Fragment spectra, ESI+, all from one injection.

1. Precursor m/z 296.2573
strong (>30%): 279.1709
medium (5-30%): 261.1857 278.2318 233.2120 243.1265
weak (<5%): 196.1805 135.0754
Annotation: Ion formula C18H34NO2+; adduct and structure open. This scan alone may not settle the call. Some main peaks are unassigned, so the spectrum may be mixed. It comes off at 835 s.

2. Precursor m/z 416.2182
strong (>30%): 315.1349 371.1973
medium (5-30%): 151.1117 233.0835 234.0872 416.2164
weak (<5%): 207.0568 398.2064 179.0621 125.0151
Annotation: Precursor loses CH3NO to 371.1973. Fragments with one fitting formula: 151.1117 C10H15O+. It comes off at 695 s.

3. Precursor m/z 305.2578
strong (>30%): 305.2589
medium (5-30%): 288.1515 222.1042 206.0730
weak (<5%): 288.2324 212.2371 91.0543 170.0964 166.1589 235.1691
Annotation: Ion formula C19H33N2O+; adduct and structure open. This scan alone may not settle the call. It comes off at 692 s.

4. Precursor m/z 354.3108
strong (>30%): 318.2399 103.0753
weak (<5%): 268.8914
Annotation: Likely siloxane background ion. This scan alone may not settle the call. Estimated probability 0.93. It comes off at 728 s.

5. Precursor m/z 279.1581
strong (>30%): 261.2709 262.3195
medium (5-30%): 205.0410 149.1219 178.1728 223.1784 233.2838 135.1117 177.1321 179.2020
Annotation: Best ion formula, uncertain: C16H23O4+. Some main peaks are unassigned, so the spectrum may be mixed. It comes off at 829 s.

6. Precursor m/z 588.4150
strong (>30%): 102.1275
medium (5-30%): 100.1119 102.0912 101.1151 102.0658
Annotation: Fragments with one fitting formula: 102.1275 C6H16N+, 102.0912 C5H12NO+, 102.0658 C3H8N3O+, 100.1119 C6H14N+. It comes off at 837 s.

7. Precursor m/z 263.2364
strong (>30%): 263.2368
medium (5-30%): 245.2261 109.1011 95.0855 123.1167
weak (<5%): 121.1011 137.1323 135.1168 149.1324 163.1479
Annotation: Ion formula C18H31O+; adduct and structure open. Class: Fatty Acyls. Estimated probability 1.00. It comes off at 727 s.

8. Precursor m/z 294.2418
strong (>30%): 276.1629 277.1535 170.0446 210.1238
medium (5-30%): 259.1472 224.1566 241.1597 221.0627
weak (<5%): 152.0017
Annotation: Ion formula C18H32NO2+; adduct and structure open. This scan alone may not settle the call. Some main peaks are unassigned, so the spectrum may be mixed. It comes off at 700 s.

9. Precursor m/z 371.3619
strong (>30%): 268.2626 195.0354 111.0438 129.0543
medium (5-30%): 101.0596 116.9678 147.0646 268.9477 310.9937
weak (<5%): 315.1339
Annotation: Best ion formula, uncertain: C22H47N2O2+. Estimated probability 0.71. It comes off at 768 s.
Candidates for C22H47N2O2 [M]+, with the chance of each: 13% CCCCCCCCCCCCCC(=O)NCCC[N+](C)(C)CCCO (in silico); 3% CCCCCCCCCCCCCC(=O)NCCC[N+](C)(C)CC(C)O (in silico); 84% something else

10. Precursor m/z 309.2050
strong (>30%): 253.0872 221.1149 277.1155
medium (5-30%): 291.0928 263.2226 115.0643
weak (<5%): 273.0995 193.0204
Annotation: Ion formula C18H29O4+; adduct and structure open. This scan alone may not settle the call. Some main peaks are unassigned, so the spectrum may be mixed. It comes off at 653 s.

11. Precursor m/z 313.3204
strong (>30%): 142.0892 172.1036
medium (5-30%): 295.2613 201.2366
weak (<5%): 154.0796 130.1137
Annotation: Ion formula C19H41N2O+; adduct and structure open. This scan alone may not settle the call. It comes off at 685 s.

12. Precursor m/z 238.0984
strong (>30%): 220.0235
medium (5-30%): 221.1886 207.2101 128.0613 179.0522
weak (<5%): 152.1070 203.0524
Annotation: Ion formula C13H17ClNO+; adduct and structure open. This scan alone may not settle the call. Some main peaks are unassigned, so the spectrum may be mixed. It comes off at 781 s.

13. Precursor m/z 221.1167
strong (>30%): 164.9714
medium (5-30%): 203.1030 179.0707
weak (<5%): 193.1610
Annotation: Ion formula C13H17O3+; adduct and structure open. This scan alone may not settle the call. Some main peaks are unassigned, so the spectrum may be mixed. It comes off at 680 s.

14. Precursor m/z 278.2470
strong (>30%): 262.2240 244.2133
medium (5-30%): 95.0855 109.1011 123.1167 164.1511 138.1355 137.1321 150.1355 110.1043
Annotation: Ion formula C18H32NO+; adduct and structure open. This scan alone may not settle the call. Some main peaks are unassigned, so the spectrum may be mixed. It comes off at 684 s.

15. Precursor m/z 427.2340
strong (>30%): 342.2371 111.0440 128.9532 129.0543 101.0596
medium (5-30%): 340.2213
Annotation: Fragments with one fitting formula: 129.0543 C6H9O3+, 111.0440 C6H7O2+, 101.0596 C5H9O2+. It comes off at 769 s.

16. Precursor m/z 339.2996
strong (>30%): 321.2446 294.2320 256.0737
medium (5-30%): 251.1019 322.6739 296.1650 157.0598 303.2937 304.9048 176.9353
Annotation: Best ion formula, uncertain: C20H39N2O2+. This scan alone may not settle the call. Some main peaks are unassigned, so the spectrum may be mixed. It comes off at 701 s.

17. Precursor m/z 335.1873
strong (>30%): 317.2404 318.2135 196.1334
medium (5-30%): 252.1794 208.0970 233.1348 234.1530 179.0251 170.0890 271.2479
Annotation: Ion formula C19H28ClN2O+; adduct and structure open. This scan alone may not settle the call. Some main peaks are unassigned, so the spectrum may be mixed. It comes off at 682 s.

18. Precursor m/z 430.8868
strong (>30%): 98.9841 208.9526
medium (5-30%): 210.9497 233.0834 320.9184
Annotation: Likely inorganic or metal-containing ion. Estimated probability 0.80. It comes off at 741 s.

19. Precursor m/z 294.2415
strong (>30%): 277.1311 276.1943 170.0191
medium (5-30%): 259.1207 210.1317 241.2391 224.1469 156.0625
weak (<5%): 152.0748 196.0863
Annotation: Best ion formula, uncertain: C18H32NO2+. Some main peaks are unassigned, so the spectrum may be mixed. It comes off at 762 s.

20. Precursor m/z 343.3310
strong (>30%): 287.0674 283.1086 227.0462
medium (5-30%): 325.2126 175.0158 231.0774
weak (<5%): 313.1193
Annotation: Best ion formula, uncertain: C20H43N2O2+. This scan alone may not settle the call. It comes off at 711 s.

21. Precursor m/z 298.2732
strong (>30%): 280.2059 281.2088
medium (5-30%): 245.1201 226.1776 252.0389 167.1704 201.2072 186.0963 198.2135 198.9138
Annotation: Best ion formula, uncertain: C18H36NO2+. Some main peaks are unassigned, so the spectrum may be mixed. It comes off at 678 s.

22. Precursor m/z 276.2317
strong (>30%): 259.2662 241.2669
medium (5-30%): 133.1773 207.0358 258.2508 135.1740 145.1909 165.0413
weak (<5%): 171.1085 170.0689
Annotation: Ion formula C18H30NO+; adduct and structure open. This scan alone may not settle the call. Some main peaks are unassigned, so the spectrum may be mixed. It comes off at 644 s.

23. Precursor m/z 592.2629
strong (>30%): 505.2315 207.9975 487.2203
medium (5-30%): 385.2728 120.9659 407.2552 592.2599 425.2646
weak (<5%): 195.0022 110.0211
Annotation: Likely the lipid LPS 22:6 (C28H44NO9P, [M+Na]+). Estimated probability 0.77. It comes off at 750 s.

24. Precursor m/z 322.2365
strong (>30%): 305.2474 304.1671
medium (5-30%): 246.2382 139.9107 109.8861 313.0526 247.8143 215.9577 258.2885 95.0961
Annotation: Best ion formula, uncertain: C19H32NO3+. It comes off at 702 s.

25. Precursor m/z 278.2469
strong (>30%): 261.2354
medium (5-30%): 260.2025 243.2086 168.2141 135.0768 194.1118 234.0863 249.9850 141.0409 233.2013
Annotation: Ion formula C18H32NO+; adduct and structure open. This scan alone may not settle the call. Some main peaks are unassigned, so the spectrum may be mixed. It comes off at 767 s.

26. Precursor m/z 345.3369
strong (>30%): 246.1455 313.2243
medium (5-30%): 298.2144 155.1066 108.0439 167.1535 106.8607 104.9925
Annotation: Unknown. It comes off at 765 s.

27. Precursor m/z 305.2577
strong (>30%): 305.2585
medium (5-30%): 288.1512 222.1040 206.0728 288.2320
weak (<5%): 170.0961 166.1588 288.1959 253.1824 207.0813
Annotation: Precursor loses NH3 to 288.2320. Fragments with one fitting formula: 166.1588 C11H20N+. It comes off at 779 s.

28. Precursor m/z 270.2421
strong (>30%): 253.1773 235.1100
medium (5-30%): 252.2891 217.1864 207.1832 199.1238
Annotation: Best ion formula, uncertain: C16H32NO2+. Some main peaks are unassigned, so the spectrum may be mixed. It comes off at 733 s.

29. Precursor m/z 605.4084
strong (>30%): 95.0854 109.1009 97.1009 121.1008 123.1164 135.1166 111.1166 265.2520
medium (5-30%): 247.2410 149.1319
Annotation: Ranked ion formulas (unconfirmed): C41H53N2O2+ (94% of fragment height). Fragments with one fitting formula: 123.1164 C9H15+, 121.1008 C9H13+, 109.1009 C8H13+, 97.1009 C7H13+, 95.0854 C7H11+. It comes off at 823 s.

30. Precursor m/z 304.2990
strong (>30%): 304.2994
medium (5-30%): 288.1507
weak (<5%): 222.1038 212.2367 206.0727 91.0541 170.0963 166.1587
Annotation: Best ion formula, uncertain: C21H38N+. It comes off at 705 s.

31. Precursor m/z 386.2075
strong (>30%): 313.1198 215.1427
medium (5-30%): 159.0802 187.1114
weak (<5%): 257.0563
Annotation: Ranked ion formulas (unconfirmed): C19H33NO5P+ (71% of fragment height). Top candidate: [M+H]+ of C19H32NO5P. It comes off at 796 s.

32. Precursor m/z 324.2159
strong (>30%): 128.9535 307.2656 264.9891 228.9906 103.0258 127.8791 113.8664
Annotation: Best ion formula, uncertain: C18H30NO4+. This scan alone may not settle the call. It comes off at 785 s.

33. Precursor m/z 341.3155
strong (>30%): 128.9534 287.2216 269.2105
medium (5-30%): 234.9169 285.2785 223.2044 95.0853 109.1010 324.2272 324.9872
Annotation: Best ion formula, uncertain: C20H41N2O2+. This scan alone may not settle the call. It comes off at 735 s.

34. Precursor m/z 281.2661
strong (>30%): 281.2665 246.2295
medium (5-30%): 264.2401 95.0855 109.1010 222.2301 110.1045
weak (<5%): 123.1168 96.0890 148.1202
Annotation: Ion formula C18H34NO+; adduct and structure open. The selected precursor is its M+1 isotope peak. It comes off at 687 s.

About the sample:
Species: Mus musculus
MS platform: LTQ Orbitrap Velos
Preparation in this study: MPLEx chloroform/methanol extraction of homogenized cortex, lipid phase analysed by reversed-phase LC-MS/MS (C18 HSS T3 150 mm column), positive mode, LTQ Orbitrap Velos.
Treatment: wild-type West Nile virus
Material: brain cortex
Extract: MPLEx chloroform/methanol, lipid phase
Strain: C57BL/6J
Method: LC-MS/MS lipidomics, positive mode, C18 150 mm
Time: 1 days
Data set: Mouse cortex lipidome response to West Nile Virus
